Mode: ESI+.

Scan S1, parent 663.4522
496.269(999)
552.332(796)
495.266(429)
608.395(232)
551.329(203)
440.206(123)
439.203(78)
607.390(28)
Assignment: Likely Tris(2,4-di-tert-butylphenyl)phosphate, CC(C)(C)c1ccc(OP(=O)(Oc2ccc(C(C)(C)C)cc2C(C)(C)C)Oc2ccc(C(C)(C)C)cc2C(C)(C)C)c(C(C)(C)C)c1 (C42H63O4P, [M+H]+). RT = 1258 s

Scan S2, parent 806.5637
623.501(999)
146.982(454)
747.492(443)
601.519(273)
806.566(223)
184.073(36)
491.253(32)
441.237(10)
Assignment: Probably PC 36:3, C44H82NO8P, as [M+Na]+. Estimated probability 0.83. RT = 1160 s

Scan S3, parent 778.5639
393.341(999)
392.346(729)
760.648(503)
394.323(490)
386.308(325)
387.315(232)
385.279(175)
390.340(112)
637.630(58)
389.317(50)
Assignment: Ion formula probably C45H79NO7P+. The selected precursor is its M+2 isotope peak. RT = 1280 s

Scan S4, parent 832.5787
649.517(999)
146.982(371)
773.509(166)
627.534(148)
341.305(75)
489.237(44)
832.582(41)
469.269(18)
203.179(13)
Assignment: Tentatively the lipid PC 38:4 (C46H84NO8P, [M+Na]+). Estimated probability 0.50. RT = 1228 s

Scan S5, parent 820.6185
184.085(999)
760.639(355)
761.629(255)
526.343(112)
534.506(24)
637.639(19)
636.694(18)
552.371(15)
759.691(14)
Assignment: Ion formula probably C48H87NO7P+. Likely class: Glycerophospholipids. Estimated probability 0.85. RT = 1278 s

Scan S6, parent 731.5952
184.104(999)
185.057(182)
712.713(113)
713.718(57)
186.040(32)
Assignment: Ion formula probably C41H82N2O6P+. The selected precursor is its M+2 isotope peak. RT = 1103 s

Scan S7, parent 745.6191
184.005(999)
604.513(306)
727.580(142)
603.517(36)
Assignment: Ion formula probably C42H86N2O6P+. This scan alone may not settle the call. Much of the strong signal is not assigned to this ion. RT = 1246 s

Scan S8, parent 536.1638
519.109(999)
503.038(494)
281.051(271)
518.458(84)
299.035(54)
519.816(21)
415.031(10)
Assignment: Likely siloxane background ion. This scan alone may not settle the call. Estimated probability 0.93. RT = 1109 s

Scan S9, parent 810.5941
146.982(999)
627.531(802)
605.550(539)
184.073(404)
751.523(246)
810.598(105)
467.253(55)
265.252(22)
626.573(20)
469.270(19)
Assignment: Composition C44H86NNaO8P+; not identified further. This scan alone may not settle the call. Estimated probability 0.92. RT = 1311 s

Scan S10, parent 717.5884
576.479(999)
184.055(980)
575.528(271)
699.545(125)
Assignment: Ion formula probably C40H82N2O6P+. This scan alone may not settle the call. RT = 1156 s

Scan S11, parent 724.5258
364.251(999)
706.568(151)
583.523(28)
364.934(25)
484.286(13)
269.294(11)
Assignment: Ion formula probably C41H75NO7P+. RT = 1197 s

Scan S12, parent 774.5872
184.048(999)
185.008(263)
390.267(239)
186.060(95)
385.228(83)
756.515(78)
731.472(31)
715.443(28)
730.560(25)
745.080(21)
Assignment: Ion formula probably C46H80NO8+. This scan alone may not settle the call. Much of the strong signal is not assigned to this ion. RT = 1187 s

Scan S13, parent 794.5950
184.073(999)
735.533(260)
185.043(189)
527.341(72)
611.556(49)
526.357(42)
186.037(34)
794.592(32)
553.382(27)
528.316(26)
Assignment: Tentatively the lipid PC O-38:6 (C46H82NO7P, [M+H]+). The selected precursor is its M+2 isotope peak. Estimated probability 0.65. RT = 1177 s

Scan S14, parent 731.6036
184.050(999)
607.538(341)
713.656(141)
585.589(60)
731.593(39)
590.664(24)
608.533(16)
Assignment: Ion formula probably C41H84N2O6P+. Estimated probability 0.53. RT = 1190 s

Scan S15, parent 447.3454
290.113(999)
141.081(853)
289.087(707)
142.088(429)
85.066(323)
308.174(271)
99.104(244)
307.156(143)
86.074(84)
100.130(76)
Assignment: Ion formula probably C28H47O4+. This scan alone may not settle the call. Much of the strong signal is not assigned to this ion. RT = 1075 s

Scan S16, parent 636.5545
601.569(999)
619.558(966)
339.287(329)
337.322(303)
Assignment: Ion formula probably C39H74NO5+. Much of the strong signal is not assigned to this ion. RT = 1338 s

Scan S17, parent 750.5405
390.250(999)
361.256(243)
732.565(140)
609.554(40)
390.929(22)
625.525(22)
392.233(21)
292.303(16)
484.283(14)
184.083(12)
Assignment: Composition C43H77NO7P+; not identified further. This scan alone may not settle the call. RT = 1226 s

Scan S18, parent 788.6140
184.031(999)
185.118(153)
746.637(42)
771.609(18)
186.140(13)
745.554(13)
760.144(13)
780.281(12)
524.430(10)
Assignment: Probably PC 36:1, C44H86NO8P, as [M+H]+. Estimated probability 0.81. RT = 1328 s

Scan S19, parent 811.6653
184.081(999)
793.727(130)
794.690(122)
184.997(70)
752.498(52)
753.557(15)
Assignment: Ion formula probably C47H92N2O6P+. This scan alone may not settle the call. RT = 1318 s

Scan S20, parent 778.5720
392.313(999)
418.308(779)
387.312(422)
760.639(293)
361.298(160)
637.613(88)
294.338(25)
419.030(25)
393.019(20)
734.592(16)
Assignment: Composition C45H81NO7P+; not identified further. This scan alone may not settle the call. Estimated probability 0.97. RT = 1304 s

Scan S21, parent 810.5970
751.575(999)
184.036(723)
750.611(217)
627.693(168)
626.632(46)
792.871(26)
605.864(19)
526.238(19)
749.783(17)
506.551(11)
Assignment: Ion formula probably C46H85NO8P+. Much of the strong signal is not assigned to this ion. RT = 1241 s

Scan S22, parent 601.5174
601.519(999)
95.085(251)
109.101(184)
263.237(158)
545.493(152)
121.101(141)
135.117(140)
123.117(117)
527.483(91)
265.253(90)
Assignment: Ion formula probably C39H69O4+. Estimated probability 0.85. RT = 1338 s

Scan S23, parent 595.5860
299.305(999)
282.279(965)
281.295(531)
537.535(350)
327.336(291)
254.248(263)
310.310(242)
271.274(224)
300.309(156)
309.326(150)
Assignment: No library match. Candidate ion formulas, none certain: C36H75N4O2+ 0.17. RT = 1273 s

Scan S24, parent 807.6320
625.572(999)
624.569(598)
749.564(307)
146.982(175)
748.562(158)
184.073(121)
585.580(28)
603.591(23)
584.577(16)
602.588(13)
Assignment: Tentatively the lipid SM 40:2;O2 (C45H89N2O6P, [M+Na]+). Another ion of the same compound would help confirm this. Estimated probability 0.65. RT = 1324 s

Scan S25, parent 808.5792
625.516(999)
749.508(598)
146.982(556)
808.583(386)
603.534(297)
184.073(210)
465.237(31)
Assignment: Ion formula probably C44H84NNaO8P+. Likely class: Glycerophospholipids. Estimated probability 0.64. RT = 1254 s

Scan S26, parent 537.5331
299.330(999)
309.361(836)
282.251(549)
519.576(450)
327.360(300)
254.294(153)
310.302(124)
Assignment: Composition C34H69N2O2+; not identified further. This scan alone may not settle the call. RT = 1273 s

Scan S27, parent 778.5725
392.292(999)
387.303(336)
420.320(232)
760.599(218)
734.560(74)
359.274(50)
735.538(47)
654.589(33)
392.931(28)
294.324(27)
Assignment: Ion formula probably C45H81NO7P+. Estimated probability 0.59. RT = 1334 s

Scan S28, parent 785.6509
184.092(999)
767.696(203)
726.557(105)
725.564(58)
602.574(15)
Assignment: Ion formula probably C45H90N2O6P+. This scan alone may not settle the call. Much of the strong signal is not assigned to this ion. RT = 1306 s

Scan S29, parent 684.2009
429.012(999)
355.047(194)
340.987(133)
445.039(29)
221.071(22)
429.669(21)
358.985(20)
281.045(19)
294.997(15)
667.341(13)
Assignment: Likely siloxane background ion. This scan alone may not settle the call. Estimated probability 0.93. RT = 1294 s

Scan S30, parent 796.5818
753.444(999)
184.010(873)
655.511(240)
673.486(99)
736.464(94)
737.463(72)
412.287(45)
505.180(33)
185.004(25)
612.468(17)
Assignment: Ion formula probably C45H83NO8P+. This scan alone may not settle the call. RT = 1179 s

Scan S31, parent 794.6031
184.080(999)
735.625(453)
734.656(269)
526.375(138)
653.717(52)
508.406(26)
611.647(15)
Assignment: Ion formula probably C46H85NO7P+. This scan alone may not settle the call. RT = 1286 s

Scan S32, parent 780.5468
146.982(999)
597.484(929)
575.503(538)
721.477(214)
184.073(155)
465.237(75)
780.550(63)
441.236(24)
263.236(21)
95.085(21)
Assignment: Likely formula C42H80NO8P ([M+Na]+, ion C42H80NNaO8P+). Likely class: Glycerophospholipids. Estimated probability 0.83. RT = 1134 s

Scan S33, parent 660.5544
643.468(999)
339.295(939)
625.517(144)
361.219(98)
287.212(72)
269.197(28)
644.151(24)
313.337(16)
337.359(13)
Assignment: Composition C41H74NO5+; not identified further. This scan alone may not settle the call. RT = 1329 s

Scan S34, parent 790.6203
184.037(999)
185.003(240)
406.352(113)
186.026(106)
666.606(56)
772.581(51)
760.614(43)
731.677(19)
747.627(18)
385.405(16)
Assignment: Tentatively the lipid PC 36:1 (C44H86NO8P, [M+H]+). The selected precursor is its M+2 isotope peak. Estimated probability 0.64. RT = 1323 s

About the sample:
Organism: Homo sapiens
Extract: modified Folch chloroform/methanol
Method: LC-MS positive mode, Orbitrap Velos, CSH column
Material: plasma
Title: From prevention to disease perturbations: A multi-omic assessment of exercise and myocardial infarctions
